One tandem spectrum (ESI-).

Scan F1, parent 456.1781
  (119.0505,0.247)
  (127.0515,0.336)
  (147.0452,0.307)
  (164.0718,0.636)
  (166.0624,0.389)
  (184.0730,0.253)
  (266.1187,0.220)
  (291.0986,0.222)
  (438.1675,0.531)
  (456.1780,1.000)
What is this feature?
[M-H]- of C23H27N3O7; probably Glu-Tyr-Phe, NC(CCC(=O)O)C(=O)NC(Cc1ccc(O)cc1)C(=O)NC(Cc1ccccc1)C(=O)O or a near isomer. Likely class: Polypeptides. (p = 0.82). Collision energy 27.5.
Ranked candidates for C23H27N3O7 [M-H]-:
- Glu-Tyr-Phe, NC(CCC(=O)O)C(=O)NC(Cc1ccc(O)cc1)C(=O)NC(Cc1ccccc1)C(=O)O 0.82
- none of these 0.18
Assigned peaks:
- 119.0505 C8H7O-
- 127.0515 C5H7N2O2-
- 147.0452 C9H7O2-
- 164.0718 C9H10NO2-
- 166.0624 C7H8N3O2-
- 184.0730 C7H10N3O3-
- 266.1187 C17H16NO2- (loss of C6H10N2O5)
- 291.0986 C14H15N2O5- (loss of C9H11NO2)
- 438.1675 C23H24N3O6- (loss of H2O)
- 456.1780 C23H26N3O7- precursor
